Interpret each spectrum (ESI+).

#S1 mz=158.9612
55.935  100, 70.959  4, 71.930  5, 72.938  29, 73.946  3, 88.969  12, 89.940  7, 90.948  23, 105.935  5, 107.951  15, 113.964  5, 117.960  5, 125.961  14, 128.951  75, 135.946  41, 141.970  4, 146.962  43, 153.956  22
Reads as inorganic or metal-containing ion. Estimated probability 0.80. Eluted at 1.9 min.

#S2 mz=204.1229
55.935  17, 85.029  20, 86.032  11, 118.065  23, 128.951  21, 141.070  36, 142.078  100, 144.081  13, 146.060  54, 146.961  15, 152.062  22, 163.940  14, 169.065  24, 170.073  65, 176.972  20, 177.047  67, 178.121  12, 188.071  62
Main product ions: 118.065 C8H8N+, 85.029 C4H5O2+. Ion formula probably C9H18NO4+. Much of the strong signal is not assigned to this ion. Eluted at 2.0 min.

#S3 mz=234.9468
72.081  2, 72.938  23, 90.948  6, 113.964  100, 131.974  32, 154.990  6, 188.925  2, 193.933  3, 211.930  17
Reads as inorganic or metal-containing ion. Estimated probability 0.80. Eluted at 2.0 min.

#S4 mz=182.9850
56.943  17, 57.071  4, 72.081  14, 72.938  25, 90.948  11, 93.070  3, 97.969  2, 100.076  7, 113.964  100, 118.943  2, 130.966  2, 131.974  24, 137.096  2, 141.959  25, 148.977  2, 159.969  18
Reads as inorganic or metal-containing ion. Estimated probability 0.80. Eluted at 2.0 min.

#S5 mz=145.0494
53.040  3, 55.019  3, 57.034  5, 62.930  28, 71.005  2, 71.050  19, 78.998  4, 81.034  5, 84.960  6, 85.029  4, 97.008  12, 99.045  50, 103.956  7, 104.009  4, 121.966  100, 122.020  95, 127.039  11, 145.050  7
Precursor loses H2O to 127.039, CH2O2 to 99.045, C2H2O3 to 71.050. Peaks explained: 127.039 C6H7O3+, 99.045 C5H7O2+, 81.034 C5H5O+, 71.050 C4H7O+, 57.034 C3H5O+. Ion formula C6H9O4+; adduct and structure open. Much of the strong signal is not assigned to this ion. Eluted at 1.9 min.

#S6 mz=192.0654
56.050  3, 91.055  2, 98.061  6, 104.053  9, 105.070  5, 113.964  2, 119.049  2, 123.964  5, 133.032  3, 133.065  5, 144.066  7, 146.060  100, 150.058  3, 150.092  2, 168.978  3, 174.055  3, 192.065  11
Precursor loses CH2O2 to 146.060. Fragment formulas: 146.060 C9H8NO+, 105.070 C8H9+. [M+H]+ of C10H9NO3; a weak lead is 5-hydroxyindole-3-acetic acid, O=C(O)Cc1c[nH]c2ccc(O)cc12 or something close to it. Likely class: Indoles and derivatives. Estimated probability 0.61. Eluted at 1.9 min.
Possible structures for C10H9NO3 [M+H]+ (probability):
  5-hydroxyindole-3-acetic acid, O=C(O)Cc1c[nH]c2ccc(O)cc12 39%
  other 61%

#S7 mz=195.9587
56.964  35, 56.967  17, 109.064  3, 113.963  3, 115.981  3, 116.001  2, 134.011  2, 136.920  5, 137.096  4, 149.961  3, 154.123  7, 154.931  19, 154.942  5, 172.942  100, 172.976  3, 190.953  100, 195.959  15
Reads as inorganic or metal-containing ion. Estimated probability 0.80. Eluted at 1.9 min.

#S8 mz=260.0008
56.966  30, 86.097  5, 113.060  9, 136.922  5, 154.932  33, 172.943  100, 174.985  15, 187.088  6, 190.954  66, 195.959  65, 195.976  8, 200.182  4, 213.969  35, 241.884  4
Reads as inorganic or metal-containing ion. Estimated probability 0.80. Eluted at 1.9 min.

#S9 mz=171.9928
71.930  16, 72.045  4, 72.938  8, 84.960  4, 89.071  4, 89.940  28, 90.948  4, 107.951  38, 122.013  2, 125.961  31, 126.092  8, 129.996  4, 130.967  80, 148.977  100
Reads as inorganic or metal-containing ion. Estimated probability 0.80. Eluted at 2.0 min.

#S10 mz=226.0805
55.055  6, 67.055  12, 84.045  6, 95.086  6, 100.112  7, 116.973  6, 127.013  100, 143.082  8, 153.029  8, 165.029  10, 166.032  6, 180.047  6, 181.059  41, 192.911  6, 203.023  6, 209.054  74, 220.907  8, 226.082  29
Precursor loses NH3 to 209.054, CH3NO to 181.059. Small ions: 143.082 C6H11N2O2+, 84.045 C4H6NO+. Eluted at 2.0 min.

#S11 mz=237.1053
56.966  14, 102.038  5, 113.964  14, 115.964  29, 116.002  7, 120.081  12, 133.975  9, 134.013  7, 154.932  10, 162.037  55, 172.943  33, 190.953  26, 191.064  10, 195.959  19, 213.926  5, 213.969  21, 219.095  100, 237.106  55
Precursor loses H2O to 219.095. Likely formula C12H16N2OS ([M+H]+, ion C12H17N2OS+). A better scan would help confirm this. Estimated probability 0.74. Eluted at 2.0 min.
Possible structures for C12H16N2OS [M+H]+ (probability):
  4-(5,6-dihydro-4H-1,3-thiazin-2-ylamino)-3,5-dimethylphenol, Cc1cc(O)cc(C)c1NC1=NCCCS1 29%
  3-(5,6-dihydro-4H-1,3-thiazin-2-ylamino)-2,4-dimethylphenol, Cc1ccc(O)c(C)c1NC1=NCCCS1 19%
  other 52%

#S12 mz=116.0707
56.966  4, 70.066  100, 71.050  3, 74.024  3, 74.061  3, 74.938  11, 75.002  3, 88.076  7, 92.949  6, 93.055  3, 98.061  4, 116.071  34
Precursor loses CH2O2 to 70.066. Fragments: 88.076 C4H10NO+, 70.066 C4H8N+. [M+H]+ of C5H9NO2, probably Proline, O=C(O)C1CCCN1. Likely class: Carboxylic acids and derivatives. Estimated probability 0.77. Eluted at 1.8 min.
Possible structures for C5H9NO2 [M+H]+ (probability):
  Proline, O=C(O)C1CCCN1 77%
  2-(prop-1-enylamino)acetic acid, CC=CNCC(=O)O 3%
  other 20%

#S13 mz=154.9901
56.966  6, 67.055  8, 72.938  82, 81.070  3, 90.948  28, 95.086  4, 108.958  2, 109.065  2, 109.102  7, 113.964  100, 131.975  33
Reads as inorganic or metal-containing ion. Estimated probability 0.80. Eluted at 1.8 min.

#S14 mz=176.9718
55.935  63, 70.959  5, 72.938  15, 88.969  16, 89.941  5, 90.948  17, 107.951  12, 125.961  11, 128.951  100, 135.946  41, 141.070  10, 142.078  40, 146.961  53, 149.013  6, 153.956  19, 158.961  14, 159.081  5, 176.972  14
Reads as inorganic or metal-containing ion. Estimated probability 0.80. Eluted at 1.9 min.

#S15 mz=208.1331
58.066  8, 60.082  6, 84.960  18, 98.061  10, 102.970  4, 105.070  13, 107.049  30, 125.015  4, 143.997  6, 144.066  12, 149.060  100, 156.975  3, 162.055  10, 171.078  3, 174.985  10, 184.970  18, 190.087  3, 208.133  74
Precursor loses C3H9N to 149.060. Ion formula C12H18NO2+; adduct and structure open. A better scan would help confirm this. Estimated probability 0.95. Eluted at 2.0 min.

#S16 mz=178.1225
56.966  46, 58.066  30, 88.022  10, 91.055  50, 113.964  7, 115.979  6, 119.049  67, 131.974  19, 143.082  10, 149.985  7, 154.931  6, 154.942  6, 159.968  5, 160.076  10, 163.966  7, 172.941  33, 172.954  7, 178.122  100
Precursor loses C3H9N to 119.049. Ion formula probably C11H16NO+. A better scan would help confirm this. Eluted at 2.0 min.

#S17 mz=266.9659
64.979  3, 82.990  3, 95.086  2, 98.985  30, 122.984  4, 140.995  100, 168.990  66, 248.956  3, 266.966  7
Precursor loses H3PO4 to 168.990. Assigned ions: 168.990 C3H6O6P+, 140.995 C2H6O5P+, 122.984 C2H4O4P+, 98.985 H4O4P+. [M+H]+ of C3H8O10P2; best candidate, uncertain: 2,3-Bisphosphoglyceric acid, O=C(O)C(COP(=O)(O)O)OP(=O)(O)O. Likely class: Organic phosphonic acids and derivatives. Estimated probability 0.66. Eluted at 1.9 min.
Possible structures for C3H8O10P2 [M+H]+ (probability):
  2,3-Bisphosphoglyceric acid, O=C(O)C(COP(=O)(O)O)OP(=O)(O)O 66%
  1,3-Bisphosphoglyceric acid, O=C(OP(=O)(O)O)C(O)COP(=O)(O)O 9%
  (1,2-dihydroxy-3-oxo-3-phosphonooxypropyl)phosphonic acid, O=C(OP(=O)(O)O)C(O)C(O)P(=O)(O)O 3%
  other 22%

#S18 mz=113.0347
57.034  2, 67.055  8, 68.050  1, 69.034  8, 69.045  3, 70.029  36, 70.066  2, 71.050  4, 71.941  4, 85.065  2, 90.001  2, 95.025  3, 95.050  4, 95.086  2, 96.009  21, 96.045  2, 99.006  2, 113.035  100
Precursor loses NH3 to 96.009, HNCO to 70.029. Main product ions: 96.009 C4H2NO2+, 70.029 C3H4NO+. [M+H]+ of C4H4N2O2, probably Uracil, O=c1cc[nH]c(=O)[nH]1. Likely class: Diazines. Estimated probability 0.80. Eluted at 1.9 min.
Possible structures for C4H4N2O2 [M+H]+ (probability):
  Uracil, O=c1cc[nH]c(=O)[nH]1 80%
  other 20%

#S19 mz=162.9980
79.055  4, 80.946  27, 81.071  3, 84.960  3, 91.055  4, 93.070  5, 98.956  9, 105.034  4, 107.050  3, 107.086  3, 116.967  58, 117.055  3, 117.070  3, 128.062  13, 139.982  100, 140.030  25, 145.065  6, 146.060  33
Reads as inorganic or metal-containing ion. A better scan would help confirm this. Estimated probability 0.78. Eluted at 1.9 min.

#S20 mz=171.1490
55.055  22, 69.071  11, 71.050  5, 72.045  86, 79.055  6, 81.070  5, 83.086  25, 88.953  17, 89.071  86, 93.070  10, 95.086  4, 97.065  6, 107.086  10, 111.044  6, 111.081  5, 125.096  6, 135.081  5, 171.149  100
Main product ions: 89.071 C3H9N2O+, 83.086 C6H11+, 72.045 C3H6NO+. Likely formula C9H18N2O ([M+H]+, ion C9H19N2O+). Estimated probability 0.89. Eluted at 1.9 min.
Possible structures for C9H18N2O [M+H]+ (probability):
  3-Cyclohexyl-1,1-dimethylurea, CN(C)C(=O)NC1CCCCC1 39%
  other 61%

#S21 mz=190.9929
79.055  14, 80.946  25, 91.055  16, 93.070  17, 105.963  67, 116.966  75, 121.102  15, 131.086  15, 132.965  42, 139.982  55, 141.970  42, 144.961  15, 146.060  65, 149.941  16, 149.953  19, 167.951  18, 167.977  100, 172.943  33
Reads as inorganic or metal-containing ion. Estimated probability 0.80. Eluted at 1.9 min.

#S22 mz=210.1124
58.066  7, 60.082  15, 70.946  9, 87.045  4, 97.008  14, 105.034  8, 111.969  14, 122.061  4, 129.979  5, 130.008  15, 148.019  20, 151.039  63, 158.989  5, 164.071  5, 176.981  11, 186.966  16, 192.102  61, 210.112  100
Precursor loses H2O to 192.102, C3H9N to 151.039. Ion formula probably C11H16NO3+. This ion alone may not settle the call. Estimated probability 0.55. Eluted at 2.0 min.

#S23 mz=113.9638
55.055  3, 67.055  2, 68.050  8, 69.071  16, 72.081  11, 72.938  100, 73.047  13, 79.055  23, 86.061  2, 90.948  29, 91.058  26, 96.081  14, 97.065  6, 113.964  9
Probably not a sample metabolite as such: iron adduct ion, FeC2H4NO+. Estimated probability 0.97. Eluted at 1.9 min.

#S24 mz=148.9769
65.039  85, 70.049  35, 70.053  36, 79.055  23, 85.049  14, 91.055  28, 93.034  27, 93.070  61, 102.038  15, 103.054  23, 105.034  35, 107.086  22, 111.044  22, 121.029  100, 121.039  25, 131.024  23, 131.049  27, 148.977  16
Unassigned. Eluted at 2.0 min.

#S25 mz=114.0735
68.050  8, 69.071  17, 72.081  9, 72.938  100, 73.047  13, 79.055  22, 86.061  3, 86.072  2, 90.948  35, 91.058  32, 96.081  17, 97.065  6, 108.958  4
Unknown. Eluted at 2.0 min.

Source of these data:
Organism or sample type: Mus musculus
Mass spectrometer: Q Exactive Plus
Sample: material: lung tissue; treatment: uninfected control; extract: methanol-water then dichloromethane-methanol; health: healthy; method: C8 reverse phase, positive polarity, ddMS2, Q Exactive Plus; latitude and longitude as deposited: 35.19 N, 97.44 W
Data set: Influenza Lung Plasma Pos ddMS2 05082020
